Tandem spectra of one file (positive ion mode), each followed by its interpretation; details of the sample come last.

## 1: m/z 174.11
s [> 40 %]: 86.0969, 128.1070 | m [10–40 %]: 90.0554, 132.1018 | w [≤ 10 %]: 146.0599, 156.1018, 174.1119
Small ions: 132.1018 C6H14NO2+. Observed at 176 s.

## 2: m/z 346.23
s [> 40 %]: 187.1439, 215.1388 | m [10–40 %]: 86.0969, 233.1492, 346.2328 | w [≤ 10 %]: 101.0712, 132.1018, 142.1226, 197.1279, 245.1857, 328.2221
Small ions: 142.1226 C8H16NO+, 132.1018 C6H14NO2+, 86.0969 C5H12N+. Possible markers: 86.0969 (leucine or isoleucine immonium). Observed at 191 s.

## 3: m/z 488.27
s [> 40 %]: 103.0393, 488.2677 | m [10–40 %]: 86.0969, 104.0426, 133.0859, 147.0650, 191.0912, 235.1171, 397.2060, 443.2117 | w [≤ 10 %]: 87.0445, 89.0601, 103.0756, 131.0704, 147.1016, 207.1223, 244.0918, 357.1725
Small ions: 147.1016 C7H15O3+, 133.0859 C6H13O3+, 131.0704 C6H11O3+, 103.0756 C5H11O2+, 103.0393 C4H7O3+, 89.0601 C4H9O2+, 87.0445 C4H7O2+, 86.0969 C5H12N+. Observed at 187 s.

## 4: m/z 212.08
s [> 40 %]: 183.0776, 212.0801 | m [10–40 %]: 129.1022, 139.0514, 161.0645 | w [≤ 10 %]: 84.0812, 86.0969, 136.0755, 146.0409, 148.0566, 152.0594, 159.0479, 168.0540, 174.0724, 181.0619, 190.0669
Small ions: 136.0755 C8H10NO+, 129.1022 C6H13N2O+. Observed at 174 s.

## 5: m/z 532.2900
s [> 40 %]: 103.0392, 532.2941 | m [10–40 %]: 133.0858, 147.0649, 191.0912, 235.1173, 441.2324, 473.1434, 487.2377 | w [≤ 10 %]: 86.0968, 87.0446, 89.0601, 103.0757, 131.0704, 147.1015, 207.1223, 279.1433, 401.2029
Small ions: 147.1015 C7H15O3+, 133.0858 C6H13O3+, 131.0704 C6H11O3+, 103.0757 C5H11O2+, 103.0392 C4H7O3+, 89.0601 C4H9O2+, 87.0446 C4H7O2+, 86.0968 C5H12N+. Possible markers: 133.0858 (polyethylene glycol unit). Observed at 193 s.

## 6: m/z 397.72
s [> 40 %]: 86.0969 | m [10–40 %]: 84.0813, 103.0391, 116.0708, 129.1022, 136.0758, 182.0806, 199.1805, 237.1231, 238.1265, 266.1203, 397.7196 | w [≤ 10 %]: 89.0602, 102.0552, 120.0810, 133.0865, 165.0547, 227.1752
Small ions: 136.0758 C8H10NO+, 133.0865 C6H13O3+, 129.1022 C6H13N2O+, 120.0810 C8H10N+, 116.0708 C5H10NO2+, 103.0391 C4H7O3+, 102.0552 C4H8NO2+, 89.0602 C4H9O2+, 86.0969 C5H12N+, 84.0813 C5H10N+. Possible markers: 136.0758 (tyrosine immonium), 86.0969 (leucine or isoleucine immonium), 84.0813 (lysine or pipecolate immonium). Observed at 176 s.

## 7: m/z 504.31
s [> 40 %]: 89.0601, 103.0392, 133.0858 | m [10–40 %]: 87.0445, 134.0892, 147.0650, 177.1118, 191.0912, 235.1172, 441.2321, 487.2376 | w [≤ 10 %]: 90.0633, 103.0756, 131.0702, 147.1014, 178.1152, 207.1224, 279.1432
Small ions: 133.0858 C6H13O3+, 131.0702 C6H11O3+, 103.0756 C5H11O2+, 103.0392 C4H7O3+, 89.0601 C4H9O2+, 87.0445 C4H7O2+. Possible markers: 133.0858 (polyethylene glycol unit), 89.0601 (polyethylene glycol unit). Observed at 192 s.

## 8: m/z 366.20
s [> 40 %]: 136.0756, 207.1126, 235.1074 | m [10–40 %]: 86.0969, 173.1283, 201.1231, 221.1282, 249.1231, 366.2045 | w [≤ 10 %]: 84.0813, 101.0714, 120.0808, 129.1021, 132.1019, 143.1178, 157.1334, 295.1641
Small ions: 173.1283 C8H17N2O2+, 143.1178 C7H15N2O+, 136.0756 C8H10NO+, 132.1019 C6H14NO2+, 120.0808 C8H10N+, 86.0969 C5H12N+. Possible markers: 136.0756 (tyrosine immonium), 86.0969 (leucine or isoleucine immonium). Observed at 177 s.

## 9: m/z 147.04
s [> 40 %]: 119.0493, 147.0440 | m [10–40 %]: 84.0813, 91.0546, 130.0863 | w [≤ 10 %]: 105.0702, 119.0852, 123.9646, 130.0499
Unknown. Observed at 196 s.

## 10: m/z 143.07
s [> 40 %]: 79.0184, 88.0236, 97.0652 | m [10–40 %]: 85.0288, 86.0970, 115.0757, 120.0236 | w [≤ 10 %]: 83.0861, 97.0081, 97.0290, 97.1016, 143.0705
Small ions: 115.0757 C6H11O2+, 97.0652 C6H9O+, 85.0288 C4H5O2+. Observed at 182 s.

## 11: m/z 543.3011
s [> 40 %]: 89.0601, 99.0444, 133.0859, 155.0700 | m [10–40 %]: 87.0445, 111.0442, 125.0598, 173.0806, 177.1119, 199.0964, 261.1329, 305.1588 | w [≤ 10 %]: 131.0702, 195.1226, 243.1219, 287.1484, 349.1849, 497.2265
Small ions: 155.0700 C8H11O3+, 133.0859 C6H13O3+, 131.0702 C6H11O3+, 125.0598 C7H9O2+, 111.0442 C6H7O2+, 99.0444 C5H7O2+, 89.0601 C4H9O2+, 87.0445 C4H7O2+. Possible markers: 133.0859 (polyethylene glycol unit), 89.0601 (polyethylene glycol unit). Observed at 192 s.

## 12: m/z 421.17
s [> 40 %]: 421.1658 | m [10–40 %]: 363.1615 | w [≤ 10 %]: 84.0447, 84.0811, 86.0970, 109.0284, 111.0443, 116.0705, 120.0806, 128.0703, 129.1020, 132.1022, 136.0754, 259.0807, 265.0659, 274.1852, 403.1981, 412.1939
Small ions: 136.0754 C8H10NO+, 132.1022 C6H14NO2+, 129.1020 C6H13N2O+, 128.0703 C6H10NO2+, 120.0806 C8H10N+, 116.0705 C5H10NO2+, 111.0443 C6H7O2+, 109.0284 C6H5O2+, 86.0970 C5H12N+, 84.0811 C5H10N+, 84.0447 C4H6NO+. Possible markers: 136.0754 (tyrosine immonium), 120.0806 (phenylalanine immonium), 86.0970 (leucine or isoleucine immonium). Observed at 185 s.

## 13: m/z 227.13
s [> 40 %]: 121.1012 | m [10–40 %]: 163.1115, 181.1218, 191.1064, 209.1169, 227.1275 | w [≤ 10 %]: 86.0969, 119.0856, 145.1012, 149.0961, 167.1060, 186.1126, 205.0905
Small ions: 121.1012 C9H13+, 119.0856 C9H11+, 86.0969 C5H12N+. Observed at 191 s.

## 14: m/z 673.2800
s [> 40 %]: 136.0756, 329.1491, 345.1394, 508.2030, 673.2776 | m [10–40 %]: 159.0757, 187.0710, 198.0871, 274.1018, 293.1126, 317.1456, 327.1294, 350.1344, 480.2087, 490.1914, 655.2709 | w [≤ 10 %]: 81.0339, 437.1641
Small ions: 136.0756 C8H10NO+, 81.0339 C5H5O+. Possible markers: 136.0756 (tyrosine immonium). Observed at 190 s.

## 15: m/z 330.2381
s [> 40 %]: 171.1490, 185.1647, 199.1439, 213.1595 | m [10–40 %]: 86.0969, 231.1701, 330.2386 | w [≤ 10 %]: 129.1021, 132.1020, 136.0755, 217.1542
Small ions: 171.1490 C9H19N2O+, 132.1020 C6H14NO2+, 86.0969 C5H12N+. Possible markers: 86.0969 (leucine or isoleucine immonium). Observed at 180 s.

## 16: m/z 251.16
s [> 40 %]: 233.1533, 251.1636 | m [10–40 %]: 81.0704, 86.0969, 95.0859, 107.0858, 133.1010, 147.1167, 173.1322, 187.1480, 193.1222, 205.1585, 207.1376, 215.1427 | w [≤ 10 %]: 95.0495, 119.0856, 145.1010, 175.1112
Small ions: 95.0859 C7H11+, 86.0969 C5H12N+, 81.0704 C6H9+. Possible markers: 86.0969 (leucine or isoleucine immonium). Observed at 175 s.

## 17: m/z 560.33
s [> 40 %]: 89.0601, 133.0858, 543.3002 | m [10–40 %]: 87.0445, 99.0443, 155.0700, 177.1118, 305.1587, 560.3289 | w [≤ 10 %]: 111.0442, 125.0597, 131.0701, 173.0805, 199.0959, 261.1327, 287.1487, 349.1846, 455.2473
Small ions: 155.0700 C8H11O3+, 133.0858 C6H13O3+, 111.0442 C6H7O2+, 99.0443 C5H7O2+, 89.0601 C4H9O2+, 87.0445 C4H7O2+. Possible markers: 133.0858 (polyethylene glycol unit), 89.0601 (polyethylene glycol unit). Observed at 192 s.

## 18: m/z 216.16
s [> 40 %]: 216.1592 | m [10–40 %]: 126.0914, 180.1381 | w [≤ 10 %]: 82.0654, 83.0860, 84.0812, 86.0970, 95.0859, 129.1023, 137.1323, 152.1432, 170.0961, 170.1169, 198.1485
Small ions: 152.1432 C10H18N+, 137.1323 C10H17+, 126.0914 C7H12NO+, 95.0859 C7H11+, 86.0970 C5H12N+, 84.0812 C5H10N+, 83.0860 C6H11+. Observed at 191 s.

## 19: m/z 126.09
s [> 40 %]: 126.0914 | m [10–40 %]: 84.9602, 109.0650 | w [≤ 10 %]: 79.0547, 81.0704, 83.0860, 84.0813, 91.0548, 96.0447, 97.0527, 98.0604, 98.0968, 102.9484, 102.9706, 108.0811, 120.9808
Small ions: 109.0650 C7H9O+, 108.0811 C7H10N+, 98.0968 C6H12N+, 98.0604 C5H8NO+, 96.0447 C5H6NO+, 84.0813 C5H10N+, 83.0860 C6H11+, 81.0704 C6H9+, 79.0547 C6H7+. Observed at 181 s.

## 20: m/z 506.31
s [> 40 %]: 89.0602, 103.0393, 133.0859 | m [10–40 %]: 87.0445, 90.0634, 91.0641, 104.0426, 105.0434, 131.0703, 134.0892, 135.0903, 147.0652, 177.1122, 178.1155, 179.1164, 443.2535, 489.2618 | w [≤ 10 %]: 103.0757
Small ions: 147.0652 C6H11O4+, 133.0859 C6H13O3+, 131.0703 C6H11O3+, 103.0757 C5H11O2+, 103.0393 C4H7O3+, 89.0602 C4H9O2+, 87.0445 C4H7O2+. Possible markers: 133.0859 (polyethylene glycol unit), 89.0602 (polyethylene glycol unit). Observed at 194 s.

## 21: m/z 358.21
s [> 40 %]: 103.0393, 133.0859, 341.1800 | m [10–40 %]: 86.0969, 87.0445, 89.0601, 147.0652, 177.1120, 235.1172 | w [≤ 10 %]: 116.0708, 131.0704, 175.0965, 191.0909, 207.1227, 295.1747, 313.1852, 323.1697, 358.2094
Likely magnesium adduct ion: MgC16H33N3O2Cl+. Observed at 175 s.

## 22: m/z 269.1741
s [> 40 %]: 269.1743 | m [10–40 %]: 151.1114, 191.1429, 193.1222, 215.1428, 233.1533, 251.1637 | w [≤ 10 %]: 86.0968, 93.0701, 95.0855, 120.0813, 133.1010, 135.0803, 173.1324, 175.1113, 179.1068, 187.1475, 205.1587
Small ions: 151.1114 C10H15O+, 135.0803 C9H11O+, 133.1010 C10H13+, 120.0813 C8H10N+, 95.0855 C7H11+, 93.0701 C7H9+, 86.0968 C5H12N+. Possible markers: 120.0813 (phenylalanine immonium). Observed at 178 s.

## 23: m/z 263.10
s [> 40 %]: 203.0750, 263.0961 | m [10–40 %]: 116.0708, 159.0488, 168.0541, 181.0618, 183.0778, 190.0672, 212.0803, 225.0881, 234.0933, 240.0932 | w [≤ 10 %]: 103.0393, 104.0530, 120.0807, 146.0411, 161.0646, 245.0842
Small ions: 120.0807 C8H10N+, 116.0708 C5H10NO2+, 103.0393 C4H7O3+. Observed at 195 s.

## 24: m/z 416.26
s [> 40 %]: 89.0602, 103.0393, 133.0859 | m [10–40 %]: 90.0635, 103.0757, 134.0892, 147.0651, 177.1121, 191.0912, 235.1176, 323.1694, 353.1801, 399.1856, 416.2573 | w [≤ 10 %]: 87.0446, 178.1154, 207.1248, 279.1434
Small ions: 133.0859 C6H13O3+, 103.0757 C5H11O2+, 103.0393 C4H7O3+, 89.0602 C4H9O2+, 87.0446 C4H7O2+. Possible markers: 133.0859 (polyethylene glycol unit), 89.0602 (polyethylene glycol unit). Observed at 180 s.

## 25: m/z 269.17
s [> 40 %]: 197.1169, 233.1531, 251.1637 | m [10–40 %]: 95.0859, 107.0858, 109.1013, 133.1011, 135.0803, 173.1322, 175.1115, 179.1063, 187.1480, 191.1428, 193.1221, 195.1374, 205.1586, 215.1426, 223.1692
Small ions: 135.0803 C9H11O+, 133.1011 C10H13+, 109.1013 C8H13+, 107.0858 C8H11+, 95.0859 C7H11+. Observed at 192 s.

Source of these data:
Source: Homo sapiens
Instrument: Q Exactive
Study design: Fecal samples from participants of a citizen-science gut microbiome project (American Gut and UK gut) were analysed by mass spectrometry.
Run details: method: Q Exactive; material: feces
Data set: AMG SeedGrant
Accession: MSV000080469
